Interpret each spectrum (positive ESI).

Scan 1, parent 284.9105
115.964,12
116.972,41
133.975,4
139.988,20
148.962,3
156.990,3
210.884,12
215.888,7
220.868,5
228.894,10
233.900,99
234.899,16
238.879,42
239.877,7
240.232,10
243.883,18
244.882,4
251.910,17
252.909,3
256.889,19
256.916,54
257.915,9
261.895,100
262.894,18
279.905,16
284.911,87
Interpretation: Reads as inorganic or metal-containing ion. (p = 0.80). It comes off at 12.1 min.

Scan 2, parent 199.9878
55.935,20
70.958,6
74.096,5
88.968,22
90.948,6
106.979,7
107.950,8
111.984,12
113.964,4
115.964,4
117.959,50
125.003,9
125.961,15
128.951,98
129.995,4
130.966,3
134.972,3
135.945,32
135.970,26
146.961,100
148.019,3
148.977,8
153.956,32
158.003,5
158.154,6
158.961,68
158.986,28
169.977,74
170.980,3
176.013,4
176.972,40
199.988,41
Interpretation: Reads as iron adduct ion (FeC5H8N2O3+). (p = 0.93). It comes off at 12.2 min.

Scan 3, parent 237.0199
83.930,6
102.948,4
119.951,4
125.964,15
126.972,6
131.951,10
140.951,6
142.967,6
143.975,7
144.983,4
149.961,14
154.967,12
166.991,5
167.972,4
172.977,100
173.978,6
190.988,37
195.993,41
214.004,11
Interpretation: Reads as inorganic or metal-containing ion. (p = 0.80). It comes off at 12.2 min.

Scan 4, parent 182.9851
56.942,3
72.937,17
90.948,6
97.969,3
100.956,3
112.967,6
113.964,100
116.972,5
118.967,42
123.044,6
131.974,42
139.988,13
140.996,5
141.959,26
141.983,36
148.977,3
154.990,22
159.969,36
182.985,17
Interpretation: Reads as inorganic or metal-containing ion. (p = 0.80). It comes off at 12.2 min.

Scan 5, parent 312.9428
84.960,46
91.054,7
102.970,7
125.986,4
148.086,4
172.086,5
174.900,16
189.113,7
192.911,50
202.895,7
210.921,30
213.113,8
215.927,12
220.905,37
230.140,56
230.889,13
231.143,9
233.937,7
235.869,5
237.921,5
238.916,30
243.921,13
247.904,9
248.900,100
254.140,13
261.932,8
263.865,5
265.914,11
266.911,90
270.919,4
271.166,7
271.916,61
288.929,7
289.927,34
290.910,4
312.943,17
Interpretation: Reads as inorganic or metal-containing ion. (p = 0.80). It comes off at 12.2 min.

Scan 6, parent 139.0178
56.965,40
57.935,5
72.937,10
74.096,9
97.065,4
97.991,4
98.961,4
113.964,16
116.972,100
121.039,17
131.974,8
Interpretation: Reads as inorganic or metal-containing ion. (p = 0.80). It comes off at 12.2 min.

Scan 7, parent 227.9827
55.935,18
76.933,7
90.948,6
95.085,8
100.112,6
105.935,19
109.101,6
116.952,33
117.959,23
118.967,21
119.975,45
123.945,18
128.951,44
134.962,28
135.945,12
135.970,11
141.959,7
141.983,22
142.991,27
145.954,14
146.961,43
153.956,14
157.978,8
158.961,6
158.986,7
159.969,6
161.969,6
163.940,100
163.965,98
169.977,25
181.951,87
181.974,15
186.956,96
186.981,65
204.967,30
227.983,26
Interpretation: Reads as inorganic or metal-containing ion. (p = 0.80). It comes off at 12.2 min.

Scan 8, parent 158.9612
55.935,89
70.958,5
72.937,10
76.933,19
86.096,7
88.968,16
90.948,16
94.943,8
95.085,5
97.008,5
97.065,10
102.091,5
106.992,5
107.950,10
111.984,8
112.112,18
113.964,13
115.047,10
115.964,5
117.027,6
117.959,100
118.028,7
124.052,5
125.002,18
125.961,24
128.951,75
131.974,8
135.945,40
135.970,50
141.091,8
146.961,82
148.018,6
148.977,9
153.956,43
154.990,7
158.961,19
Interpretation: Reads as inorganic or metal-containing ion. (p = 0.80). It comes off at 12.3 min.

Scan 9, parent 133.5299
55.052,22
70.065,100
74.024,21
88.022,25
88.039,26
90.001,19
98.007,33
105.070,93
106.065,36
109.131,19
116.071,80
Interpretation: Formula: undetermined. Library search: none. It comes off at 12.3 min.

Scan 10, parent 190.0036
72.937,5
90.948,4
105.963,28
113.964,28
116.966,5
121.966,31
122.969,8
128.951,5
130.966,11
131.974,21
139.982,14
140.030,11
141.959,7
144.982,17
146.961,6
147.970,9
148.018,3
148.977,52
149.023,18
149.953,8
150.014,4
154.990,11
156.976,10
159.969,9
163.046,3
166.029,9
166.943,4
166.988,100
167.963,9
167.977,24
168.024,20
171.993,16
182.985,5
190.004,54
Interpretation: Reads as inorganic or metal-containing ion. (p = 0.80). It comes off at 12.3 min.

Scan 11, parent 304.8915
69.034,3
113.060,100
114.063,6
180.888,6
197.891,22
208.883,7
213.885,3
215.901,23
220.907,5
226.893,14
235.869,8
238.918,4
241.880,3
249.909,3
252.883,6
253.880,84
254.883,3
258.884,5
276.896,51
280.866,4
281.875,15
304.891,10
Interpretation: Reads as inorganic or metal-containing ion. (p = 0.80). It comes off at 12.3 min.

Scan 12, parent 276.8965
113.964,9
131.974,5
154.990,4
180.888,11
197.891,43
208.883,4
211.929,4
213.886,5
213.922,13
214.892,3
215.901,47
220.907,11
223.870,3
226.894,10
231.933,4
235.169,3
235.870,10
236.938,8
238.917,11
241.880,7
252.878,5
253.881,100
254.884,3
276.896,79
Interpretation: Reads as inorganic or metal-containing ion. (p = 0.80). It comes off at 12.3 min.

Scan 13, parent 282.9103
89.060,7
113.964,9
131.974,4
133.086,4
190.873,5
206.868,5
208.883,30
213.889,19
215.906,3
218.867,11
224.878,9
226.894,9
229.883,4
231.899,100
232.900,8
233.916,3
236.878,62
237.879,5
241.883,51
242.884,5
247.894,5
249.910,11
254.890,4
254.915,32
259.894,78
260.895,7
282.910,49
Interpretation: Reads as inorganic or metal-containing ion. (p = 0.80). It comes off at 12.3 min.

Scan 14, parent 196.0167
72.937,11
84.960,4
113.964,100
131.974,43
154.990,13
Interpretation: Reads as inorganic or metal-containing ion. (p = 0.80). It comes off at 12.4 min.

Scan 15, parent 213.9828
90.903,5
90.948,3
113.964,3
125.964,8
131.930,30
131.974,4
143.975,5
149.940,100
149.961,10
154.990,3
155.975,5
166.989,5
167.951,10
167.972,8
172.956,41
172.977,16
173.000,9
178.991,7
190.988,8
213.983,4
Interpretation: Reads as inorganic or metal-containing ion. (p = 0.80). It comes off at 12.4 min.

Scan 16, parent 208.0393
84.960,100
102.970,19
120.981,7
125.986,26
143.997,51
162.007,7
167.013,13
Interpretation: Reads as calcium adduct ion (CaC7H10N3O2+). (p = 0.63). It comes off at 12.4 min.

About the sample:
Source given for the study: built environment
MS platform: Q Exactive
Preparation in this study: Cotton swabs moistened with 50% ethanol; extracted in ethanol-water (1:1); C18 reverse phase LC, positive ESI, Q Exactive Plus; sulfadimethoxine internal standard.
Surface location: building_door_handle
Extract: 50% ethanol
Material: metal surface swab
Method: C18 positive ESI Q Exactive Plus
Setting: office building
Data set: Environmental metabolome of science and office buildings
Tags: built environment
Accession: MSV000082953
